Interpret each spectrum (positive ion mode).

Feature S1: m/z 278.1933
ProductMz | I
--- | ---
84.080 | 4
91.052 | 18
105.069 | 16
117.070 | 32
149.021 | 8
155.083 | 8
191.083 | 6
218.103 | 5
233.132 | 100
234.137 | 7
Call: Ion formula probably C20H24N+. A better scan would help confirm this. Estimated probability 0.63. Retention time: 0.2 min.
Peak assignments: 91.052 C7H7+ (C13H17N lost); 105.069 C8H9+ (C12H15N lost); 117.070 C9H9+ (C11H15N lost); 233.132 C18H17+ (C2H7N lost)

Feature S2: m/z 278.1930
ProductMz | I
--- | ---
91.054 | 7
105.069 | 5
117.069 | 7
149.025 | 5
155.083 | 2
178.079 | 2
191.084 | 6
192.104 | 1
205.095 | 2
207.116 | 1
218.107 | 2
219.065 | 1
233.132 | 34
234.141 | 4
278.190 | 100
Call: Ion formula probably C20H24N+. A better scan would help confirm this. Estimated probability 0.65. Retention time: 0.3 min.
Peak assignments: 91.054 C7H7+ (C13H17N lost); 105.069 C8H9+ (C12H15N lost); 117.069 C9H9+ (C11H15N lost); 191.084 C15H11+ (C5H13N lost); 233.132 C18H17+ (C2H7N lost); 278.190 C20H24N+ precursor

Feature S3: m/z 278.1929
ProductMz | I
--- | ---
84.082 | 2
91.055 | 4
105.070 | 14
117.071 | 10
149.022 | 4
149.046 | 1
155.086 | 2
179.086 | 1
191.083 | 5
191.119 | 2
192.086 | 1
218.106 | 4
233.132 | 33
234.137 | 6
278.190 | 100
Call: Ion formula probably C20H24N+. A better scan would help confirm this. Estimated probability 0.67. Retention time: 0.3 min.
Peak assignments: 84.082 C5H10N+ (C15H14 lost); 91.055 C7H7+ (C13H17N lost); 105.070 C8H9+ (C12H15N lost); 117.071 C9H9+ (C11H15N lost); 155.086 C12H11+ (C8H13N lost); 191.083 C15H11+ (C5H13N lost); 233.132 C18H17+ (C2H7N lost); 278.190 C20H24N+ precursor

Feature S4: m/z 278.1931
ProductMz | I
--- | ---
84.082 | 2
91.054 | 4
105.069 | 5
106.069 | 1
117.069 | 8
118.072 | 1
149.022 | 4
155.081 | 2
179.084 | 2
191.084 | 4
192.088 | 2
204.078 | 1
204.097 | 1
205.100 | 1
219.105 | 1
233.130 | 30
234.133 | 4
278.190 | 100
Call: Ion formula probably C20H24N+. A better scan would help confirm this. Estimated probability 0.67. Retention time: 0.3 min.
Peak assignments: 84.082 C5H10N+ (C15H14 lost); 91.054 C7H7+ (C13H17N lost); 105.069 C8H9+ (C12H15N lost); 117.069 C9H9+ (C11H15N lost); 179.084 C14H11+ (C6H13N lost); 191.084 C15H11+ (C5H13N lost); 233.130 C18H17+ (C2H7N lost); 278.190 C20H24N+ precursor

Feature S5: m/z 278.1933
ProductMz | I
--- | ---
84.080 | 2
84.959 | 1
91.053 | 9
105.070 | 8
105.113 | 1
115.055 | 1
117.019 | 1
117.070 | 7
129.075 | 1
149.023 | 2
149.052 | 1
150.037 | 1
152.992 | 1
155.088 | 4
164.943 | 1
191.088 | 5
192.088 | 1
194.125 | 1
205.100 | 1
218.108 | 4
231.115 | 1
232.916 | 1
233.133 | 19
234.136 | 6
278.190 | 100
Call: Ion formula probably C20H24N+. A better scan would help confirm this. Estimated probability 0.72. Retention time: 0.3 min.
Peak assignments: 84.080 C5H10N+ (C15H14 lost); 91.053 C7H7+ (C13H17N lost); 105.070 C8H9+ (C12H15N lost); 117.070 C9H9+ (C11H15N lost); 205.100 C16H13+ (C4H11N lost); 233.133 C18H17+ (C2H7N lost); 278.190 C20H24N+ precursor

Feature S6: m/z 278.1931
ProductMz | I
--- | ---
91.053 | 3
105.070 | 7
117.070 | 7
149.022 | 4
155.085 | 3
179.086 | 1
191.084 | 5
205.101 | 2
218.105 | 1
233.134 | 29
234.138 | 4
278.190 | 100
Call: Ion formula probably C20H24N+. A better scan would help confirm this. Estimated probability 0.70. Retention time: 0.3 min.
Peak assignments: 91.053 C7H7+ (C13H17N lost); 105.070 C8H9+ (C12H15N lost); 117.070 C9H9+ (C11H15N lost); 155.085 C12H11+ (C8H13N lost); 179.086 C14H11+ (C6H13N lost); 191.084 C15H11+ (C5H13N lost); 205.101 C16H13+ (C4H11N lost); 233.134 C18H17+ (C2H7N lost); 278.190 C20H24N+ precursor

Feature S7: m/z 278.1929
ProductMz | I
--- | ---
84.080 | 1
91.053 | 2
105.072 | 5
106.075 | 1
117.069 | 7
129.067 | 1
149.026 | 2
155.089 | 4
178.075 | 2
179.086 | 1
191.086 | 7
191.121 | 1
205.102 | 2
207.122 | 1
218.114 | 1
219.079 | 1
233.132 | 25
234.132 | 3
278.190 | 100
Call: Ion formula probably C20H24N+. A better scan would help confirm this. Estimated probability 0.74. Retention time: 0.3 min.
Peak assignments: 84.080 C5H10N+ (C15H14 lost); 91.053 C7H7+ (C13H17N lost); 117.069 C9H9+ (C11H15N lost); 179.086 C14H11+ (C6H13N lost); 191.086 C15H11+ (C5H13N lost); 205.102 C16H13+ (C4H11N lost); 233.132 C18H17+ (C2H7N lost); 278.190 C20H24N+ precursor

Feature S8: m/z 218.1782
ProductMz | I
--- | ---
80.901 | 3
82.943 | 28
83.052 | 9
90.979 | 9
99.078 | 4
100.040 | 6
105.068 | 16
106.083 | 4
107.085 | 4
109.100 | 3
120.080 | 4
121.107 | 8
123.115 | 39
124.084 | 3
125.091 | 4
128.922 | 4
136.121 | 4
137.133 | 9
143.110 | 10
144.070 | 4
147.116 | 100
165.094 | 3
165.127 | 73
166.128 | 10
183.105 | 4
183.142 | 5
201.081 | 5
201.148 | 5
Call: Unknown. Retention time: 0.4 min.

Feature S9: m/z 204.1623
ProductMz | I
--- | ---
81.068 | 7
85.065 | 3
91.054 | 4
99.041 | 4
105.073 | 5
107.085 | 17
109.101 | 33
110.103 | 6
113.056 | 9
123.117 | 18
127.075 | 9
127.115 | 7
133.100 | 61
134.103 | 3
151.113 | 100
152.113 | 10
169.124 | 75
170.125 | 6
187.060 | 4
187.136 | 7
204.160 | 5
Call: Mass differences fit H2O + NH3 to 169.124. Retention time: 0.4 min.

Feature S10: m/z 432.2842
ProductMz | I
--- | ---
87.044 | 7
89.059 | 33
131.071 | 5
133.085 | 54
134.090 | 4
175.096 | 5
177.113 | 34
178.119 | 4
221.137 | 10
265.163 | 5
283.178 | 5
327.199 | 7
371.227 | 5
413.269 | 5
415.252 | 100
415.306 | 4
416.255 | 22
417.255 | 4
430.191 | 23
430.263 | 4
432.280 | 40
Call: Likely Nonaethylene glycol, OCCOCCOCCOCCOCCOCCOCCOCCOCCO (C18H38O10, [M+NH4]+). Class: Organooxygen compounds. Estimated probability 0.85. Retention time: 0.5 min.
Peak assignments: 87.044 C4H7O2+; 89.059 C4H9O2+; 131.071 C6H11O3+; 133.085 C6H13O3+; 175.096 C8H15O4+; 177.113 C8H17O4+; 221.137 C10H21O5+; 327.199 C14H31O8+ (C4H11NO2 lost); 371.227 C16H35O9+ (C2H7NO lost); 415.252 C18H39O10+ (NH3 lost); 432.280 C18H42NO10+ precursor
Ranked candidates for C18H38O10 [M+NH4]+: Nonaethylene glycol, OCCOCCOCCOCCOCCOCCOCCOCCOCCO 0.85; not listed 0.15

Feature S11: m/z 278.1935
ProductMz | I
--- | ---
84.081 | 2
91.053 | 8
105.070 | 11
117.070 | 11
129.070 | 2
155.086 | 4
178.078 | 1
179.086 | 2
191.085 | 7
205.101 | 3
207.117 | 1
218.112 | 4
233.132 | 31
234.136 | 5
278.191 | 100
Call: Ion formula probably C20H24N+. A better scan would help confirm this. Estimated probability 0.72. Retention time: 0.5 min.
Peak assignments: 84.081 C5H10N+ (C15H14 lost); 91.053 C7H7+ (C13H17N lost); 105.070 C8H9+ (C12H15N lost); 117.070 C9H9+ (C11H15N lost); 129.070 C10H9+ (C10H15N lost); 155.086 C12H11+ (C8H13N lost); 179.086 C14H11+ (C6H13N lost); 191.085 C15H11+ (C5H13N lost); 205.101 C16H13+ (C4H11N lost); 207.117 C16H15+ (C4H9N lost); 233.132 C18H17+ (C2H7N lost); 278.191 C20H24N+ precursor

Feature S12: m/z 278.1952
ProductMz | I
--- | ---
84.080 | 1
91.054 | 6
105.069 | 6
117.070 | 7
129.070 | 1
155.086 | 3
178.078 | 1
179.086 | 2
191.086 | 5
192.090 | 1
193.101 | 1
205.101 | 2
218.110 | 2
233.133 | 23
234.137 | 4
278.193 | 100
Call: Candidate ion formulas, none certain: C17H28NS+ (score 0.17, explains 63%). Retention time: 0.5 min.

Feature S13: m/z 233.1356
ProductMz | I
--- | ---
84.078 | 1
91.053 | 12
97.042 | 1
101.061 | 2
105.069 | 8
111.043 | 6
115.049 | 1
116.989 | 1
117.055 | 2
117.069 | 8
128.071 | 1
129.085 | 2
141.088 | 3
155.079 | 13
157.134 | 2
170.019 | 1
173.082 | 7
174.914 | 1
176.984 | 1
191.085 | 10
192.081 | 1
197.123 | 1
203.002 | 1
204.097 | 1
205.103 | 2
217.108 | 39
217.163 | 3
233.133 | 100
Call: Ion formula probably C18H17+. Retention time: 0.6 min.

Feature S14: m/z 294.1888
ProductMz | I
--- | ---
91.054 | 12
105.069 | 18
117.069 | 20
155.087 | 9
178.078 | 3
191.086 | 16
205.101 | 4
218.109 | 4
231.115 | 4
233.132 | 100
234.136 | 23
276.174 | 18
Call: Tentatively Amitriptylinoxide, C[N+](C)([O-])CCC=C1c2ccccc2CCc2ccccc21 or a related isomer (C20H23NO, [M+H]+). Estimated probability 0.53. Retention time: 0.6 min.
Peak assignments: 91.054 C7H7+; 105.069 C8H9+ (C12H15NO lost); 117.069 C9H9+ (C11H15NO lost); 155.087 C12H11+ (C8H13NO lost); 191.086 C15H11+ (C5H13NO lost); 233.132 C18H17+ (C2H7NO lost); 276.174 C20H22N+ (H2O lost)
Ranked candidates for C20H23NO [M+H]+: Amitriptylinoxide, C[N+](C)([O-])CCC=C1c2ccccc2CCc2ccccc21 0.37; CON(C)CCC=C1c2ccccc2CCc2ccccc21 0.04; not listed 0.59

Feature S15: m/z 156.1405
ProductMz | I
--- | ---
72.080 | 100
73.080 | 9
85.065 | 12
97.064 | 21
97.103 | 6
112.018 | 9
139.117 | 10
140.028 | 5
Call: Fragments with one fitting formula: 97.103 C7H13+. Retention time: 0.8 min.

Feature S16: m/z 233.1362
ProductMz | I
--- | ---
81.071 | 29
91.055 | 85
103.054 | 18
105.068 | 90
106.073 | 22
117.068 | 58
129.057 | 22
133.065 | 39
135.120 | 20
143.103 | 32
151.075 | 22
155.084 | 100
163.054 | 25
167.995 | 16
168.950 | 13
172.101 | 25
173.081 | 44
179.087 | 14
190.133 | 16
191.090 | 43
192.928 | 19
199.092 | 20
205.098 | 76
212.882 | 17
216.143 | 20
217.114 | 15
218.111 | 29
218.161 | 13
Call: Mass differences fit C3H6 to 191.090. Fragments with one fitting formula: 81.071 C6H9+. Candidate ion formulas, none certain: C15H21S+ (score 0.33, explains 44%). Retention time: 0.8 min.

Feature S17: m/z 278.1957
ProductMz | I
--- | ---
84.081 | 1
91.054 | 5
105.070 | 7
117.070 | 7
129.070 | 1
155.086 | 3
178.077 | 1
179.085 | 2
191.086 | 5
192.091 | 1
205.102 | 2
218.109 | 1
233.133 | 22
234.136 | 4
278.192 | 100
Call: Fragments with one fitting formula: 84.081 C5H10N+. Candidate ion formulas, none certain: C17H28NS+ (score 0.10, explains 58%). Retention time: 0.9 min.

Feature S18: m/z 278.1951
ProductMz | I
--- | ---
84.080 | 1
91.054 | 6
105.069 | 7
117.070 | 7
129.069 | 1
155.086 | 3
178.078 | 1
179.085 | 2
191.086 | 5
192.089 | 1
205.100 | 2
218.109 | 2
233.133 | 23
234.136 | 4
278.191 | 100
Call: Candidate ion formulas, none certain: C17H28NS+ (score 0.09, explains 51%). Retention time: 0.9 min.

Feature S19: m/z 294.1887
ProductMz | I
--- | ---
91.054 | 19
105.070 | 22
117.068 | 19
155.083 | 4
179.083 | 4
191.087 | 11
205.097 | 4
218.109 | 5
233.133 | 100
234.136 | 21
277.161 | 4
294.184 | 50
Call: Ion formula probably C20H24NO+. Estimated probability 0.80. Retention time: 0.9 min.
Peak assignments: 91.054 C7H7+; 105.070 C8H9+ (C12H15NO lost); 117.068 C9H9+ (C11H15NO lost); 191.087 C15H11+ (C5H13NO lost); 233.133 C18H17+ (C2H7NO lost); 294.184 C20H24NO+ precursor

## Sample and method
Organism or sample type: Euphorbia abdelkuri
MS platform: Maxis II q-TOF
Preparation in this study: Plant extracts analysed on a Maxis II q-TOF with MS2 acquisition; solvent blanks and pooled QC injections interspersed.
Title: Various plant parts
MassIVE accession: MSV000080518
